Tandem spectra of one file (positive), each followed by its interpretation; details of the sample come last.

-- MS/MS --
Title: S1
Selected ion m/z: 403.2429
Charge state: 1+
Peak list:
333.2376|67 <C19H34NaO3+>
403.2425|100 <C22H36NaO5+ (precursor)>
Call: Ion formula probably C22H36NaO5+. Another ion of the same compound would help confirm this. Elutes at 12.2 min.

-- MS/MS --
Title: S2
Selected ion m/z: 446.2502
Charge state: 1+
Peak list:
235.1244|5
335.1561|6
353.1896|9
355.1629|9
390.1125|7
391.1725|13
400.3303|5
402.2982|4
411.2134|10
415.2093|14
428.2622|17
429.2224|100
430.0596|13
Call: C25H36NO6+; most likely C25H32O6 as [M+NH4]+. No structure assigned. Elutes at 11.8 min.

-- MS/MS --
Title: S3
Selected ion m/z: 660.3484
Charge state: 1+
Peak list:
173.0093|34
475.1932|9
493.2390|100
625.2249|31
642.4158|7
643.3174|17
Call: Ion formula C39H50NO8+; adduct and structure open. A better scan would help confirm this. Much of the strong signal is not assigned to this ion. Elutes at 11.7 min.

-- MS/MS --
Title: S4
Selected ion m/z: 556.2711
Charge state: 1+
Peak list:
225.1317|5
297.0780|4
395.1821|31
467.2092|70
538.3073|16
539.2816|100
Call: Ion formula probably C27H42NO11+. A better scan would help confirm this. Much of the strong signal is not assigned to this ion. Elutes at 11.6 min.

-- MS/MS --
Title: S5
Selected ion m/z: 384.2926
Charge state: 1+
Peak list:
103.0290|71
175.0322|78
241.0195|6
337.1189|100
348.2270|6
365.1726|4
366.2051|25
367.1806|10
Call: Ion formula C18H42NO7+; adduct and structure open. A better scan would help confirm this. Much of the strong signal is not assigned to this ion. Elutes at 11.5 min.

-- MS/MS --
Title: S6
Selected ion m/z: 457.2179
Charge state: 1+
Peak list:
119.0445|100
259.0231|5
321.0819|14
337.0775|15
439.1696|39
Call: Ion formula probably C26H33O7+. Another ion of the same compound would help confirm this. Much of the strong signal is not assigned to this ion. Elutes at 11.4 min.

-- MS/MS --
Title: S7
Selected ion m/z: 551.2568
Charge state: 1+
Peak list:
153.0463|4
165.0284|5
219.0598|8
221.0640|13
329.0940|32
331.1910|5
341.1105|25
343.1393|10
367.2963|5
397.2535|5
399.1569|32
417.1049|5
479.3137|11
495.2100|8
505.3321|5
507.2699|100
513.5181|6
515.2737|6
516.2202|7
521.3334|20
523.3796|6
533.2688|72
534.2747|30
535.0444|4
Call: Ion formula probably C30H40NaO8+. Elutes at 11.3 min.

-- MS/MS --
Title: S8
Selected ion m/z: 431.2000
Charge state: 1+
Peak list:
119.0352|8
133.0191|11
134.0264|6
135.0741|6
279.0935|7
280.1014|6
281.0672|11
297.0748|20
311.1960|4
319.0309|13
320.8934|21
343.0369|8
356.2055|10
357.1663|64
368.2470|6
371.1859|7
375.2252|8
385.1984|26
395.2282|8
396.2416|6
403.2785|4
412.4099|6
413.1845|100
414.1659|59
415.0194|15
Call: Ion formula probably C22H32NaO7+. Elutes at 11.6 min.

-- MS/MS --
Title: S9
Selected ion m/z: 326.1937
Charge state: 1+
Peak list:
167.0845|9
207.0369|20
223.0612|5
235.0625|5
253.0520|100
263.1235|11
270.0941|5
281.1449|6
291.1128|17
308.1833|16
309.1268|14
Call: Ion formula C17H28NO5+; adduct and structure open. A better scan would help confirm this. Much of the strong signal is not assigned to this ion. Elutes at 11.3 min.

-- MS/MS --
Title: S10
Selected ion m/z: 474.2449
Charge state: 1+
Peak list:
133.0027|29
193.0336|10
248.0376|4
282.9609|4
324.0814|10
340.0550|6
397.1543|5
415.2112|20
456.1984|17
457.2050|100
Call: Ion formula probably C26H36NO7+. A better scan would help confirm this. Elutes at 11.5 min.

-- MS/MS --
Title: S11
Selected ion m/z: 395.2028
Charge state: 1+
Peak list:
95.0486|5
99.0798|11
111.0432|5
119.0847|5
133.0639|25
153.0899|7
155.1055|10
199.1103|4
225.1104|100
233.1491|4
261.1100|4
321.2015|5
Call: Ranked ion formulas (unconfirmed): C21H31O7+, score 0.65. Top candidate: [M+H]+ of C21H30O7. Assuming C21H31O7+: assigned ions: 261.1100 C15H17O4+, 225.1104 C12H17O4+, 199.1103 C14H15O+, 155.1055 C9H15O2+, 153.0899 C9H13O2+, 133.0639 C9H9O+, 119.0847 C9H11+, 111.0432 C6H7O2+, 99.0798 C6H11O+, 95.0486 C6H7O+. Elutes at 12.1 min.

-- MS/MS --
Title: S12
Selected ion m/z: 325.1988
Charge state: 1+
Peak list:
91.0538|24 <C7H7+>
133.0642|4 <C9H9O+>
133.1005|17 <C10H13+>
135.0795|4 <C9H11O+>
209.1160|43 <C12H17O3+>
233.1394|15
237.1106|100 <C13H17O4+>
269.1373|17 <C14H21O5+>
293.1735|5 <C17H25O4+>
307.1675|10
325.1993|35 <C18H29O5+ (precursor)>
Call: Ion formula probably C18H29O5+. A better scan would help confirm this. Elutes at 11.9 min.

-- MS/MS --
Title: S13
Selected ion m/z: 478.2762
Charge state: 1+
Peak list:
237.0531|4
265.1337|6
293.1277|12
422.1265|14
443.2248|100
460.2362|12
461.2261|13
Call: Ion formula C26H40NO7+; adduct and structure open. A better scan would help confirm this. Much of the strong signal is not assigned to this ion. Elutes at 11.6 min.

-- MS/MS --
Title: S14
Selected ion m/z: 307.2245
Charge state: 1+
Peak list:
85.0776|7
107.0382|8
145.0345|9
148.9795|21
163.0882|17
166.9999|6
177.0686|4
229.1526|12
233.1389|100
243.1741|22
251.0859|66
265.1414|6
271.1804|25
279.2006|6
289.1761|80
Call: Ion formula C19H31O3+; adduct and structure open. A better scan would help confirm this. Much of the strong signal is not assigned to this ion. Elutes at 12.0 min.

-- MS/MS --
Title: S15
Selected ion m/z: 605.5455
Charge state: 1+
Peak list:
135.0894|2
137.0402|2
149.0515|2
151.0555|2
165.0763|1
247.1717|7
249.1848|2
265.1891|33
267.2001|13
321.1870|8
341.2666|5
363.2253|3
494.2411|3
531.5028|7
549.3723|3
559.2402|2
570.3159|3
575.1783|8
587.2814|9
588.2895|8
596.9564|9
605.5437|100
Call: Ion formula C39H73O4+; adduct and structure open. A better scan would help confirm this. Elutes at 12.2 min.

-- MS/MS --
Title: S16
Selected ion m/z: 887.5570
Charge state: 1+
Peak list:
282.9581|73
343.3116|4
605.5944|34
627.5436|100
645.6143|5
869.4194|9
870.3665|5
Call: Ion formula probably C47H84O13P+. A better scan would help confirm this. Elutes at 11.3 min.

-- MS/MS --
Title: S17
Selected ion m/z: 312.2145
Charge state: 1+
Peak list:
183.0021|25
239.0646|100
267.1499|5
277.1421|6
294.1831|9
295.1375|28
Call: Ion formula C17H30NO4+; adduct and structure open. A better scan would help confirm this. Much of the strong signal is not assigned to this ion. Elutes at 11.3 min.

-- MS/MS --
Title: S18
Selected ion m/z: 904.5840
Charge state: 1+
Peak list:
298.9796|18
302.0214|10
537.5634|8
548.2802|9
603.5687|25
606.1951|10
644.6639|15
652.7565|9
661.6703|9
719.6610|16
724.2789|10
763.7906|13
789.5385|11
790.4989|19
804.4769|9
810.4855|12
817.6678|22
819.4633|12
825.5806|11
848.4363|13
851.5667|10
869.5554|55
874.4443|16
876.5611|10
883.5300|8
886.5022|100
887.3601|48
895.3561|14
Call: Ion formula probably C47H87NO13P+. Elutes at 11.3 min.

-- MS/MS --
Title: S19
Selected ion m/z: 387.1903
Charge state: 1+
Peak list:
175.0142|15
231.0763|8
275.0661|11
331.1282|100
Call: Losses from the precursor: C4H8 to 331.1282. Ranked ion formulas (unconfirmed): C19H32O6P+, score 0.55; C24H28NaO3+, score 0.09. Top candidate: [M+H]+ of C19H31O6P. Assuming C19H32O6P+: peaks explained: 331.1282 C15H24O6P+, 275.0661 C11H16O6P+, 231.0763 C10H16O4P+, 175.0142 C6H8O4P+. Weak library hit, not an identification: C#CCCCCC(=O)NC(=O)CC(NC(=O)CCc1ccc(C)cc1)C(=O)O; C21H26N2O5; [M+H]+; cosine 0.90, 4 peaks. Elutes at 11.3 min.

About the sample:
Species: Homo sapiens
Acquired on: LTQ Orbitrap Velos
Preparation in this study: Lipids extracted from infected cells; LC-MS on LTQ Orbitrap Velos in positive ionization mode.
Run details: treatment: icSARS-CoV delta ORF6 mutant infection; strain: 2B4; time: 0 h post-infection; material: cells; method: lipidomics, positive ionization, LTQ Orbitrap Velos; dose: MOI 5
Study: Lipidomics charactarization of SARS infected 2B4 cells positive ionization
Keywords: proteomics
